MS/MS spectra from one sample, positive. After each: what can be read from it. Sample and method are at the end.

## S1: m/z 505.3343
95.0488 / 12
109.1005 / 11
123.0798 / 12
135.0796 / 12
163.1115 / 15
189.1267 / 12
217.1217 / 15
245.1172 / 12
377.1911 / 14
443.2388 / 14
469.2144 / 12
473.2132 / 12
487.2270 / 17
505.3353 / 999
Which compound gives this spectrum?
Ion formula probably C24H50NaO9+. Another ion of the same compound would help confirm this. Observed at 7.2 min.

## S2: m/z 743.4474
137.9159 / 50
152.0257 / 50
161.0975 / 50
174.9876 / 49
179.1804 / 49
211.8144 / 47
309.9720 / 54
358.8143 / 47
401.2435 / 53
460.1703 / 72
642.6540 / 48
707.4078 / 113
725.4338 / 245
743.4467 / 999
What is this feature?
Losses from the precursor: H2O to 725.4338. No confident formula. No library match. Observed at 7.3 min.

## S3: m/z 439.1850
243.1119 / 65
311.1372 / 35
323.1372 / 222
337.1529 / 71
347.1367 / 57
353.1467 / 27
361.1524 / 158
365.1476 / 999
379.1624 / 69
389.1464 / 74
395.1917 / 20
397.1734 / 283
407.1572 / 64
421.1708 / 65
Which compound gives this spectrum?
Likely formula C24H26N2O6 ([M+H]+, ion C24H27N2O6+). Observed at 7.4 min.
Peaks: 243.1119 = C14H15N2O2+ | 323.1372 = C19H19N2O3+ | 337.1529 = C20H21N2O3+ | 347.1367 = C21H19N2O3+ (loss of C3H8O3) | 361.1524 = C22H21N2O3+ (loss of C2H6O3) | 365.1476 = C21H21N2O4+ (loss of C3H6O2) | 379.1624 = C22H23N2O4+ (loss of C2H4O2) | 389.1464 = C23H21N2O4+ (loss of CH6O2) | 397.1734 = C22H25N2O5+ (loss of C2H2O) | 407.1572 = C23H23N2O5+ (loss of CH4O)

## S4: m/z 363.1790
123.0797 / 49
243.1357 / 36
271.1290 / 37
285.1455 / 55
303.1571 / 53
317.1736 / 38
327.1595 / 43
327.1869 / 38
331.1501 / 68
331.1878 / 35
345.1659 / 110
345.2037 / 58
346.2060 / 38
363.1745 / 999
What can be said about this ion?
Losses from the precursor: C2H4O2 to 303.1571. Fragments with one fitting formula: 123.0797 C8H11O+. No confident formula. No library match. Observed at 7.4 min.

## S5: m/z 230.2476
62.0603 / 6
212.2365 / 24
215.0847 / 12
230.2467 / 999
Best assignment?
Likely formula C14H31NO ([M+H]+, ion C14H32NO+). Observed at 7.4 min.
Structure candidates for C14H31NO [M+H]+, most likely first: 14-aminotetradecan-1-ol, NCCCCCCCCCCCCCCO: 0.28 | 12-(dimethylamino)dodecan-6-ol, CCCCCC(O)CCCCCCN(C)C: 0.09 | something else: 0.63
Peaks: 62.0603 = C2H8NO+ | 212.2365 = C14H30N+ (loss of H2O) | 230.2467 = C14H32NO+ (precursor)

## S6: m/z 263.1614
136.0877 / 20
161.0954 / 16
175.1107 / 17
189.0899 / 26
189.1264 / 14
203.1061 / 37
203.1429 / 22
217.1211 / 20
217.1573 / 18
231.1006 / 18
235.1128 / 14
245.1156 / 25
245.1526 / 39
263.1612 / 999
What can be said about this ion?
No confident formula. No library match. Observed at 7.5 min.

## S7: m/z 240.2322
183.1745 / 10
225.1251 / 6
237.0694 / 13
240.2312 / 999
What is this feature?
Ion formula C15H30NO+; adduct and structure open. This scan alone may not settle the call. Observed at 7.5 min.

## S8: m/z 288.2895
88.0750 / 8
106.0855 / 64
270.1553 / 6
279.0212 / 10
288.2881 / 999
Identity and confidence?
Ion formula C17H38NO2+; adduct and structure open. Observed at 7.6 min.
Structure candidates for C17H34O2 [M+NH4]+, most likely first: FA 17:0, CCCCCCCCCCCCCCCCC(=O)O: 0.30 | Methyl hexadecanoate, CCCCCCCCCCCCCCCC(=O)OC: 0.17 | something else: 0.53
Peaks: 88.0750 = C4H10NO+ | 106.0855 = C4H12NO2+ | 288.2881 = C17H38NO2+ (precursor)

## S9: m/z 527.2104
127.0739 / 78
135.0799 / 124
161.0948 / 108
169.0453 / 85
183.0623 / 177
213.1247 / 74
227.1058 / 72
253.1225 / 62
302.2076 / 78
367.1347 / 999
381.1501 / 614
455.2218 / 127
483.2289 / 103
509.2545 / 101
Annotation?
Losses from the precursor: C6H10O4 to 381.1501. Fragments with one fitting formula: 135.0799 C9H11O+. No confident formula. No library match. Observed at 7.6 min.

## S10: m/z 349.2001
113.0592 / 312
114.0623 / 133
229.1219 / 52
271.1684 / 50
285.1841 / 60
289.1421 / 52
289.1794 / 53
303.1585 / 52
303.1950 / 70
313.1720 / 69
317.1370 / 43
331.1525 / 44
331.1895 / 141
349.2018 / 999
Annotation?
Losses from the precursor: CH2O2 + H2O to 285.1841. Fragments with one fitting formula: 113.0592 C6H9O2+. No confident formula. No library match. Observed at 7.6 min.

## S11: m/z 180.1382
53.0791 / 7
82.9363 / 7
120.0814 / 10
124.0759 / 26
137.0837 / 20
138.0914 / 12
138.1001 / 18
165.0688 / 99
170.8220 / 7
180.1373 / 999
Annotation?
Ion formula probably C11H18NO+. This spectrum alone may not be enough to confirm it. Observed at 7.6 min.

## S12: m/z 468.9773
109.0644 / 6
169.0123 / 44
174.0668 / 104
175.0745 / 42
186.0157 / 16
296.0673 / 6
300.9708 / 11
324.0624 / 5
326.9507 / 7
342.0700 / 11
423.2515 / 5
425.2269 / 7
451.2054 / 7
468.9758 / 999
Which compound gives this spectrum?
Fragments with one fitting formula: 109.0644 C7H9O+. No confident formula. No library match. Observed at 7.8 min.

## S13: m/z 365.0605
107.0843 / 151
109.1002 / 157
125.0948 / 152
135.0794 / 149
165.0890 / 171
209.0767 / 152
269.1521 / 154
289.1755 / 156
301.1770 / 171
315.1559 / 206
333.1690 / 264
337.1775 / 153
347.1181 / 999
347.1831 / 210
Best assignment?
Fragments with one fitting formula: 135.0794 C9H11O+, 109.1002 C8H13+. No confident formula. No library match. Observed at 7.8 min.

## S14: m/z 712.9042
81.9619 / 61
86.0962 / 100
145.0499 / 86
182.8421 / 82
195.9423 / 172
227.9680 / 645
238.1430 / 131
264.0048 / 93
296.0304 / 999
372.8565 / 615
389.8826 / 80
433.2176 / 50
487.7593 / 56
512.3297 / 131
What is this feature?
Fragments with one fitting formula: 145.0499 C7H5N4+, 86.0962 C5H12N+. No confident formula. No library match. Observed at 7.9 min.

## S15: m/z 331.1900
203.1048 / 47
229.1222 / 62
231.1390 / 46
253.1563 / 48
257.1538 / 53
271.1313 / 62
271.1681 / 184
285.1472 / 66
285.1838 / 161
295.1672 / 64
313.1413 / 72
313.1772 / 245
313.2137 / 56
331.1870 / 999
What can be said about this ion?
Ion formula probably C20H27O4+. Observed at 7.9 min.
Peaks: 203.1048 = C13H15O2+ | 229.1222 = C15H17O2+ | 271.1313 = C17H19O3+ (loss of C3H8O) | 271.1681 = C18H23O2+ (loss of C2H4O2) | 285.1472 = C18H21O3+ (loss of C2H6O) | 285.1838 = C19H25O2+ (loss of CH2O2) | 295.1672 = C20H23O2+ (loss of 2 H2O) | 331.1870 = C20H27O4+ (precursor)

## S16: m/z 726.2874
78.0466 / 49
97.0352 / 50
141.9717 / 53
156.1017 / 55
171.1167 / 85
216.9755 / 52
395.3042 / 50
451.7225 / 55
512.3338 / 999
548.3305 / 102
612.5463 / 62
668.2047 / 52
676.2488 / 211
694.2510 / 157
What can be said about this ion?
Fragments with one fitting formula: 171.1167 C13H15+, 156.1017 C8H14NO2+. No confident formula. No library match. Observed at 8.2 min.

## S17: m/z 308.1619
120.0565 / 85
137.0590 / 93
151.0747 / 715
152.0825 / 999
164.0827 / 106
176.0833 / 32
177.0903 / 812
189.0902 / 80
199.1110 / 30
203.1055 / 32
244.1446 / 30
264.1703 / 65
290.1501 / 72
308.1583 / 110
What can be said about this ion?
Formula candidates: C13H27NO5P+, score 0.11; C18H23NNaO2+, score 0.08. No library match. Observed at 8.2 min.

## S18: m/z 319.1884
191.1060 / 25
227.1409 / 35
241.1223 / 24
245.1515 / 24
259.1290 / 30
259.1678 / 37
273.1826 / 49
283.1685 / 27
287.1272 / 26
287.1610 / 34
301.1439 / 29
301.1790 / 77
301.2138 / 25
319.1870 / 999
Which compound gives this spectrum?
Losses from the precursor: CH4O to 287.1610, CH2O2 to 273.1826. No confident formula. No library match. Observed at 8.2 min.

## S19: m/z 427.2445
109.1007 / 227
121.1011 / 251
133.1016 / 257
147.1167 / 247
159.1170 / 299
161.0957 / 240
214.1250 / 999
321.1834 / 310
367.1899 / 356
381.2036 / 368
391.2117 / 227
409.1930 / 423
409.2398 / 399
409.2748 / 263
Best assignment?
Likely Octhilinone, CCCCCCCCn1sccc1=O (C11H19NOS, [2M+H]+). Another ion of the same compound would help confirm this. Observed at 8.3 min.
Peaks: 109.1007 = C8H13+ | 121.1011 = C9H13+ | 147.1167 = C11H15+ | 159.1170 = C12H15+ | 161.0957 = C11H13O+ | 214.1250 = C11H20NOS+

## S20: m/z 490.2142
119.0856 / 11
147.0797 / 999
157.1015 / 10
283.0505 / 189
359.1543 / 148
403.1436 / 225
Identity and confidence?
Formula candidates: C29H33NO4P+, score 0.34. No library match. Observed at 8.3 min.

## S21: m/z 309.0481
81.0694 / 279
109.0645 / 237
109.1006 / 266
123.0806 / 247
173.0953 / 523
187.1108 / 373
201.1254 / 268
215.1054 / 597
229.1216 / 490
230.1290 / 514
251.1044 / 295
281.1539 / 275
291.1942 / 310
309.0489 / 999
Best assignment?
Ion formula probably C15H18BrO2+. This scan alone may not settle the call. Observed at 8.4 min.
Peaks: 81.0694 = C6H9+ | 109.0645 = C7H9O+ | 109.1006 = C8H13+ | 123.0806 = C8H11O+ | 173.0953 = C12H13O+ | 187.1108 = C13H15O+ | 215.1054 = C14H15O2+ (loss of CH3Br) | 229.1216 = C15H17O2+ (loss of HBr) | 230.1290 = C15H18O2+• | 309.0489 = C15H18BrO2+ (precursor)

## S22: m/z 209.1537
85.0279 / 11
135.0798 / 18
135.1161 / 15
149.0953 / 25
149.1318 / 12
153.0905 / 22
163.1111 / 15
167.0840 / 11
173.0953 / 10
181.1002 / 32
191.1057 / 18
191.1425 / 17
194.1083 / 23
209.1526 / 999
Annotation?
Likely formula C13H20O2 ([M+H]+, ion C13H21O2+). Observed at 8.5 min.
Peaks: 85.0279 = C4H5O2+ | 135.0798 = C9H11O+ (loss of C4H10O) | 135.1161 = C10H15+ (loss of C3H6O2) | 149.0953 = C10H13O+ (loss of C3H8O) | 149.1318 = C11H17+ (loss of C2H4O2) | 153.0905 = C9H13O2+ (loss of C4H8) | 163.1111 = C11H15O+ (loss of C2H6O) | 191.1425 = C13H19O+ (loss of H2O) | 209.1526 = C13H21O2+ (precursor)

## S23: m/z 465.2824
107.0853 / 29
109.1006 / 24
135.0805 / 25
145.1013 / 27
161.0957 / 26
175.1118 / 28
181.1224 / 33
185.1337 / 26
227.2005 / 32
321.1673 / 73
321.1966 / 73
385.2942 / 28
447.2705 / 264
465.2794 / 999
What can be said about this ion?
Ion formula probably C24H42NaO7+. Observed at 8.6 min.
Peaks: 107.0853 = C8H11+ | 109.1006 = C8H13+ | 135.0805 = C9H11O+ | 145.1013 = C11H13+ | 161.0957 = C11H13O+ | 175.1118 = C12H15O+ | 181.1224 = C11H17O2+ | 227.2005 = C14H27O2+ | 385.2942 = C22H41O5+ (loss of C2HNaO2) | 447.2705 = C24H40NaO6+ (loss of H2O) | 465.2794 = C24H42NaO7+ (precursor)

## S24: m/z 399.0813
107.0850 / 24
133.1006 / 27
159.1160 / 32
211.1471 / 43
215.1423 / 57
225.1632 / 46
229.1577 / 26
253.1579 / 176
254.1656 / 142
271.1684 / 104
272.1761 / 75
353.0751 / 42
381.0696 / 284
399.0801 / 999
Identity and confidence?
Losses from the precursor: H2O to 381.0696, CH2O2 to 353.0751. Fragments with one fitting formula: 159.1160 C12H15+, 133.1006 C10H13+, 107.0850 C8H11+. No confident formula. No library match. Observed at 8.7 min.

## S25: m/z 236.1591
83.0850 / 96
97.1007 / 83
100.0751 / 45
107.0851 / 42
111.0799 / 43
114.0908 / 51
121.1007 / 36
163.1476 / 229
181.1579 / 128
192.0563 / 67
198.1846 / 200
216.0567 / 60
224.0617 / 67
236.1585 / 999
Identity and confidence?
Ion formula probably C12H25ClNO+. The selected precursor is its M+2 isotope peak. Observed at 8.7 min.

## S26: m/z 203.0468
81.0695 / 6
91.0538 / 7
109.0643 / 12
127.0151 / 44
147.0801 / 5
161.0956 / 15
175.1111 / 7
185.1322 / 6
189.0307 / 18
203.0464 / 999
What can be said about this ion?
Ion formula probably C8H12O4P+. Observed at 8.8 min.
Structure candidates for C8H11O4P [M+H]+, most likely first: dimethyl phenyl phosphate, COP(=O)(OC)Oc1ccccc1: 0.47 | something else: 0.53
Peaks: 81.0695 = C6H9+ | 91.0538 = C7H7+ | 109.0643 = C7H9O+ (loss of CH3O3P) | 127.0151 = C2H8O4P+ (loss of C6H4) | 189.0307 = C7H10O4P+ (loss of CH2) | 203.0464 = C8H12O4P+ (precursor)

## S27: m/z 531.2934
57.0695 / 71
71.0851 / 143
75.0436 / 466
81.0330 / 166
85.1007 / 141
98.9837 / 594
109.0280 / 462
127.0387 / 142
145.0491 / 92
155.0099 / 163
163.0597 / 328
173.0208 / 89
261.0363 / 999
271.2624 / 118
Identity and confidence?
Probably LPI O-14:0, C23H47O11P, as [M+H]+. Observed at 8.8 min.
Peaks: 57.0695 = C4H9+ | 71.0851 = C5H11+ | 75.0436 = C3H7O2+ | 81.0330 = C5H5O+ | 85.1007 = C6H13+ | 98.9837 = H4O4P+ | 109.0280 = C6H5O2+ | 127.0387 = C6H7O3+ | 145.0491 = C6H9O4+ | 155.0099 = C3H8O5P+ | 163.0597 = C6H11O5+ | 173.0208 = C3H10O6P+ | 261.0363 = C6H14O9P+ | 271.2624 = C17H35O2+

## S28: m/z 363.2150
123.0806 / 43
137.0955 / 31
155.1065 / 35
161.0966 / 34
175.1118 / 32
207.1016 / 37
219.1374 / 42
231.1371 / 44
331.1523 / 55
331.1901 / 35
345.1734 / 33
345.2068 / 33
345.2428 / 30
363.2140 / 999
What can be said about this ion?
Ion formula probably C19H32NaO5+. This scan alone may not settle the call. Observed at 8.8 min.

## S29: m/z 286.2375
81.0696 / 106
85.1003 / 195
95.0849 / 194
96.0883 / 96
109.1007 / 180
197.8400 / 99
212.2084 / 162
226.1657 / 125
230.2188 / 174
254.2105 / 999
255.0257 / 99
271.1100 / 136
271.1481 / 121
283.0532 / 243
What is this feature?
Likely formula C16H31NO3 ([M+H]+, ion C16H32NO3+). Observed at 8.9 min.
Structure candidates for C16H31NO3 [M+H]+, most likely first: Gly-C14:0, CCCCCCCCCCCCCC(=O)NCC(=O)O: 0.07 | methyl 6-(nonylamino)-6-oxohexanoate, CCCCCCCCCNC(=O)CCCCC(=O)OC: 0.05 | something else: 0.88
Peaks: 81.0696 = C6H9+ | 85.1003 = C6H13+ | 95.0849 = C7H11+ | 109.1007 = C8H13+ | 254.2105 = C15H28NO2+ (loss of CH4O)

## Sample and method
Source given for the study: environmental samples
Instrument: LTQ Orbitrap Elite
Material: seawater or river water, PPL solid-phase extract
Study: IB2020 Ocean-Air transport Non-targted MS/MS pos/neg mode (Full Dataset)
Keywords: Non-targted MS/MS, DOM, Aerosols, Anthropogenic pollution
